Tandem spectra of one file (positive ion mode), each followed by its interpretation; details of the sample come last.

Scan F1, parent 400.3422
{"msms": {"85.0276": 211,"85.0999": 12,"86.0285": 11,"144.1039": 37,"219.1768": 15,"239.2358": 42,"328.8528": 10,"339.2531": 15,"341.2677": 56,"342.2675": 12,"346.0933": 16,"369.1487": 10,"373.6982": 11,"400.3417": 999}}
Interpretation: Composition C23H46NO4+; not identified further. Class: Fatty Acyls. This scan alone may not settle the call. Elutes at 292 s.
Peaks:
- 85.0276 C4H5O2+
- 85.0999 C6H13+
- 239.2358 C16H31O+
- 341.2677 C20H37O4+ (loss of C3H9N)
- 400.3417 C23H46NO4+ (precursor)

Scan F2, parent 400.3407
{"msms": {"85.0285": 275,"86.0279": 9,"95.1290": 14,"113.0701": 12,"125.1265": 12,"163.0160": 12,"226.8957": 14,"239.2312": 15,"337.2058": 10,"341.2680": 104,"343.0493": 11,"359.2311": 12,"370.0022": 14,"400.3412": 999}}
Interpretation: Composition C23H46NO4+; not identified further. Class: Fatty Acyls. This scan alone may not settle the call. Elutes at 285 s.
Peaks:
- 85.0285 C4H5O2+
- 341.2680 C20H37O4+ (loss of C3H9N)
- 400.3412 C23H46NO4+ (precursor)

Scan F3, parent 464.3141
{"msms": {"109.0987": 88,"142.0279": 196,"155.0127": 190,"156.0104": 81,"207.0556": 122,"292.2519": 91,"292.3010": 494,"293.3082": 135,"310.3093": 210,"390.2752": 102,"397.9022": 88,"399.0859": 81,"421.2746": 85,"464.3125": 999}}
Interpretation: Composition C23H47NO6P+; not identified further. Elutes at 287 s.

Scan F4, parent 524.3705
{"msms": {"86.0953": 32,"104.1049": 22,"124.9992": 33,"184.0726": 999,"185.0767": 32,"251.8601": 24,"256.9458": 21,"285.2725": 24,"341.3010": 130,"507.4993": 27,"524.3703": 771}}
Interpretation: Composition C26H55NO7P+; not identified further. Class: Glycerophospholipids. This scan alone may not settle the call. Elutes at 309 s.
Peaks:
- 184.0726 C5H15NO4P+
- 524.3703 C26H55NO7P+ (precursor)

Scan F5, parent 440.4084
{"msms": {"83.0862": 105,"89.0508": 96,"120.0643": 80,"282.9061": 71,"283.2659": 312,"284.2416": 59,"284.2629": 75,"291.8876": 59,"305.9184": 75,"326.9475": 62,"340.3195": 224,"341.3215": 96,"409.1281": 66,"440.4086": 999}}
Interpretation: Ion formula probably C27H54NO3+. This scan alone may not settle the call. Elutes at 328 s.

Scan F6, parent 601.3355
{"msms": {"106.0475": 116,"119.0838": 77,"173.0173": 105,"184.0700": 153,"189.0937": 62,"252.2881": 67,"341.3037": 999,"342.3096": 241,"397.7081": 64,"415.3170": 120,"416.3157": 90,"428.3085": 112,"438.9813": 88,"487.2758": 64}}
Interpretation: Tentatively the lipid LPI 18:0 (C27H53O12P, [M+H]+). This scan alone may not settle the call. Elutes at 312 s.
Peaks:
- 341.3037 C21H41O3+

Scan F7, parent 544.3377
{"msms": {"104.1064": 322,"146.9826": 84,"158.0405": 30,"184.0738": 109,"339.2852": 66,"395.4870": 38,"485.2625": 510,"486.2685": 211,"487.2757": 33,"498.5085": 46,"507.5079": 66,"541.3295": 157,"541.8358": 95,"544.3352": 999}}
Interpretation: Likely the lipid LPC 18:1 (C26H52NO7P, [M+Na]+). Elutes at 276 s.
Peaks:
- 104.1064 C5H14NO+
- 146.9826 C4H4O4P+
- 339.2852 C19H40NaO3+
- 485.2625 C23H43NaO7P+ (loss of C3H9N)
- 487.2757 C23H45NaO7P+ (loss of C3H7N)
- 544.3352 C26H52NNaO7P+ (precursor)

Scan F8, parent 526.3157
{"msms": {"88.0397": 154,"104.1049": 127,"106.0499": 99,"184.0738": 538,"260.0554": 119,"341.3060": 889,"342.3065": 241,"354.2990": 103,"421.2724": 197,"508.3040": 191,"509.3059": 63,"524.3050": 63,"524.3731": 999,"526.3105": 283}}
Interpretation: Composition C24H49NO9P+; not identified further. This scan alone may not settle the call. Elutes at 325 s.

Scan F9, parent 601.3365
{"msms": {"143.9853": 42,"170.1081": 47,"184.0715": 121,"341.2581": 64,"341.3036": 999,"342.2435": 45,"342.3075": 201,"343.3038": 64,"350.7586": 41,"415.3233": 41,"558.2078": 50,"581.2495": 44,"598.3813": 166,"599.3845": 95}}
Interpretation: Tentatively the lipid LPI 18:0 (C27H53O12P, [M+H]+). This scan alone may not settle the call. Elutes at 312 s.
Peaks:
- 184.0715 C9H12O4+•
- 341.3036 C21H41O3+

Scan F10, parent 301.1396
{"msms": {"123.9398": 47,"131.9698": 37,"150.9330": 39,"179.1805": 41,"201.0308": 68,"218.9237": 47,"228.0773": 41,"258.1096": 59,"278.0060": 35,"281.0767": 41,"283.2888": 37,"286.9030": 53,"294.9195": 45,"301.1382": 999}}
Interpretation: Composition C16H22NaO4+; not identified further. This ion alone may not settle the call. Elutes at 301 s.

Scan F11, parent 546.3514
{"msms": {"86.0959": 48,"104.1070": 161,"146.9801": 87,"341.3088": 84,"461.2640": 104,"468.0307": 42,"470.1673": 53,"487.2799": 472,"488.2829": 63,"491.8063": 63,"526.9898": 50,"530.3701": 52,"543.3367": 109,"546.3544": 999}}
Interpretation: Low-mass fragments fit 104.1070 C5H14NO+, 86.0959 C5H12N+. Often a marker: 104.1070 (choline); isomers are possible. Candidate ion formulas, none certain: C26H54NNaO7P+, score 0.21. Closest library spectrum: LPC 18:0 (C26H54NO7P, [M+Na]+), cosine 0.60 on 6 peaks; too weak to name it. Elutes at 320 s.

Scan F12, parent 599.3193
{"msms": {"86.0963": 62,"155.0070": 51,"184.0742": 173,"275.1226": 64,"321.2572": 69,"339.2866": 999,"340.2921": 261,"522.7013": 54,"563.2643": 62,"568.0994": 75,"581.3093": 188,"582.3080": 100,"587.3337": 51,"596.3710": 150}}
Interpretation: Tentatively the lipid LPI 18:1 (C27H51O12P, [M+H]+). This scan alone may not settle the call. Elutes at 279 s.
Peaks:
- 321.2572 C24H33+
- 339.2866 C21H39O3+

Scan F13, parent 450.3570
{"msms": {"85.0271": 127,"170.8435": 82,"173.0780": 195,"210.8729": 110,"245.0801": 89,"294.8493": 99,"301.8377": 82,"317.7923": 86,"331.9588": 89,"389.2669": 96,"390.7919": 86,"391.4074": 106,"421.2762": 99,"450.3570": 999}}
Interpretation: Ion formula probably C27H48NO4+. Elutes at 303 s.

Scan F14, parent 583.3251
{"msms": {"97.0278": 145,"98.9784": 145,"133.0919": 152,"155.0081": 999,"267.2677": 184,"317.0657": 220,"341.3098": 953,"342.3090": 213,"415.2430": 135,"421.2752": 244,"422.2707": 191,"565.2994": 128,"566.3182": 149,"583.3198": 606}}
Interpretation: No formula scored well. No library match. Elutes at 326 s.

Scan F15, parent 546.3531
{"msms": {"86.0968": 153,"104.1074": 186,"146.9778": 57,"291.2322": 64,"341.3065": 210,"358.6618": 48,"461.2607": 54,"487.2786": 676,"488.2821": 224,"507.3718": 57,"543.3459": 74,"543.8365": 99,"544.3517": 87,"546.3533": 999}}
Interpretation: Tentatively the lipid LPC 18:0 (C26H54NO7P, [M+Na]+). Elutes at 319 s.
Peaks:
- 86.0968 C5H12N+
- 104.1074 C5H14NO+
- 341.3065 C24H39N+•
- 461.2607 C21H43NaO7P+ (loss of C5H11N)
- 487.2786 C23H45NaO7P+ (loss of C3H9N)

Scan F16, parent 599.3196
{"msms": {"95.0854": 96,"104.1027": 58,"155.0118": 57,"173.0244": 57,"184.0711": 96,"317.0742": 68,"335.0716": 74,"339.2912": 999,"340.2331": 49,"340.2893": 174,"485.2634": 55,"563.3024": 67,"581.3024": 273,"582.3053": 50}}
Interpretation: Ion formula probably C27H52O12P+. This scan alone may not settle the call. Elutes at 277 s.

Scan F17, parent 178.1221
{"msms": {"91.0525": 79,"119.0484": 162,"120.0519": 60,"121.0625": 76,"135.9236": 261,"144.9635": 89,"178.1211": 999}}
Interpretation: Ion formula probably C11H16NO+. This scan alone may not settle the call. Elutes at 297 s.

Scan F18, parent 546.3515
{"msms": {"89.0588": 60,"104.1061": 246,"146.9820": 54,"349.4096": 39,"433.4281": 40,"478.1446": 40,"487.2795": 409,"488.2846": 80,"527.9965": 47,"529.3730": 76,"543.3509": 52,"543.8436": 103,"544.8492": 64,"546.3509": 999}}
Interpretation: Likely the lipid LPC 18:0 (C26H54NO7P, [M+Na]+). Elutes at 318 s.
Peaks:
- 104.1061 C5H14NO+
- 146.9820 C2H5NaO4P+
- 487.2795 C23H45NaO7P+ (loss of C3H9N)
- 546.3509 C26H54NNaO7P+ (precursor)

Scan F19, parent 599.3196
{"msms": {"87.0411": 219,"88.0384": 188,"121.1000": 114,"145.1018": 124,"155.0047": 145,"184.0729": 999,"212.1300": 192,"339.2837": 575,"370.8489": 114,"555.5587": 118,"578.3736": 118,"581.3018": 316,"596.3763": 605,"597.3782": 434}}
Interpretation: Low-mass fragments fit 121.1000 C9H13+, 88.0384 C3H6NO2+. No formula scored well. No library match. Elutes at 280 s.

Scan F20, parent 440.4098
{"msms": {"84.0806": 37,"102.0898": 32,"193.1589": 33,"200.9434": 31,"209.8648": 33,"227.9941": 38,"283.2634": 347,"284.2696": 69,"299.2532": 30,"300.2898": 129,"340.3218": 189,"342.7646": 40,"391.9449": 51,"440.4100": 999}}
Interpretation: Ion formula probably C27H54NO3+. Elutes at 327 s.
Peaks:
- 84.0806 C5H10N+
- 193.1589 C13H21O+
- 283.2634 C18H35O2+
- 300.2898 C18H38NO2+
- 440.4100 C27H54NO3+ (precursor)

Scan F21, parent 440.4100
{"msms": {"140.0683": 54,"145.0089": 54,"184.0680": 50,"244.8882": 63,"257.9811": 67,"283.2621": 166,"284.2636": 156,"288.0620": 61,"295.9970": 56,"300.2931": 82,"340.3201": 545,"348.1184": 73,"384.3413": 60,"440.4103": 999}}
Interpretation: Ion formula probably C27H54NO3+. Elutes at 325 s.
Peaks:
- 283.2621 C18H35O2+
- 340.3201 C21H42NO2+
- 440.4103 C27H54NO3+ (precursor)

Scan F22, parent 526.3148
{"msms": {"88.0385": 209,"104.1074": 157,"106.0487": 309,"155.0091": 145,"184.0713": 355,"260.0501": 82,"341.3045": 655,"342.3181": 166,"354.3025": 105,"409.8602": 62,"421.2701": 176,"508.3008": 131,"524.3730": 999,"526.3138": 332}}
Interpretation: Composition C24H49NO9P+; not identified further. Class: Glycerophospholipids. Elutes at 326 s.
Peaks:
- 88.0385 C3H6NO2+
- 104.1074 C5H14NO+
- 106.0487 C3H8NO3+
- 155.0091 C3H8O5P+
- 184.0713 C9H12O4+•
- 341.3045 C21H41O3+
- 421.2701 C21H42O6P+
- 508.3008 C24H47NO8P+ (loss of H2O)
- 526.3138 C24H49NO9P+ (precursor)

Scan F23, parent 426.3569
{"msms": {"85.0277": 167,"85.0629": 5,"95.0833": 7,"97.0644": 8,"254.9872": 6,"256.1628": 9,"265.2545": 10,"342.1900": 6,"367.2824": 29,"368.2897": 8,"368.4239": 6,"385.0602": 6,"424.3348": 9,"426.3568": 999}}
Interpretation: Ion formula probably C25H48NO4+. This scan alone may not settle the call. Elutes at 302 s.
Peaks:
- 85.0277 C4H5O2+
- 97.0644 C6H9O+
- 367.2824 C22H39O4+ (loss of C3H9N)
- 426.3568 C25H48NO4+ (precursor)

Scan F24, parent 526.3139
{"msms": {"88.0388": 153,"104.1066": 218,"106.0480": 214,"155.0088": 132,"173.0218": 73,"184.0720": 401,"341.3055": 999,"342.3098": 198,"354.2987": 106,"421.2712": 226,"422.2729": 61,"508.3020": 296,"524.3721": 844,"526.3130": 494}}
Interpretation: Composition C24H49NO9P+; not identified further. Elutes at 323 s.

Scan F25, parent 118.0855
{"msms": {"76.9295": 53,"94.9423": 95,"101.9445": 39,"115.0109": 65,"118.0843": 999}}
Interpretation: Composition C5H12NO2+; not identified further. This scan alone may not settle the call. Elutes at 296 s.

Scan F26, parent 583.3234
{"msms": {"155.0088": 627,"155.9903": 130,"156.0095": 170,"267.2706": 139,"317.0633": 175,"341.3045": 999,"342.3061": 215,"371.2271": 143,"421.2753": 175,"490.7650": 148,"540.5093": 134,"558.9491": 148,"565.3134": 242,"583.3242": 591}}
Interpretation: Tentatively the lipid LPI 18:0 (C27H53O12P, [M+H-H2O]+). Elutes at 325 s.
Peaks:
- 155.0088 C3H8O5P+
- 341.3045 C21H41O3+
- 565.3134 C27H50O10P+ (loss of H2O)
- 583.3242 C27H52O11P+ (precursor)

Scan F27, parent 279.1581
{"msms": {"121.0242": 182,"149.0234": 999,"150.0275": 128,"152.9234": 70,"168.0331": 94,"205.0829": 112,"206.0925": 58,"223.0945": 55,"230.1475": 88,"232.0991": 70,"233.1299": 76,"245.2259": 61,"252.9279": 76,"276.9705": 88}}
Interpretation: C16H23O4+; most likely C16H22O4 as [M+H]+. No structure assigned. Class: Benzene and substituted derivatives. Elutes at 303 s.
Peaks:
- 149.0234 C8H5O3+
- 223.0945 C12H15O4+ (loss of C4H8)
Ranked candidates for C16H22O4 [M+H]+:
- Dibutyl phthalate, CCCCOC(=O)c1ccccc1C(=O)OCCCC: 39%
- Diisobutyl phthalate, CC(C)COC(=O)c1ccccc1C(=O)OCC(C)C: 7%
- other: 54%

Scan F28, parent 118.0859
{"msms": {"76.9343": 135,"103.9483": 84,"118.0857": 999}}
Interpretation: Composition C5H12NO2+; not identified further. This scan alone may not settle the call. Elutes at 266 s.

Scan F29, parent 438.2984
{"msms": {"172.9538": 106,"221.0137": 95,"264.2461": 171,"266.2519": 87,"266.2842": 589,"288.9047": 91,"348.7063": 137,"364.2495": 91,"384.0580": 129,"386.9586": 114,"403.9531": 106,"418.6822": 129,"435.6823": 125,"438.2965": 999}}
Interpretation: Ion formula probably C21H45NO6P+. Elutes at 274 s.

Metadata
Species: Mus musculus
MS platform: Bruker impact HD (Q-TOF)
Study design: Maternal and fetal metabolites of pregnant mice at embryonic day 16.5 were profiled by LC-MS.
Time: embryonic day 16.5
Study: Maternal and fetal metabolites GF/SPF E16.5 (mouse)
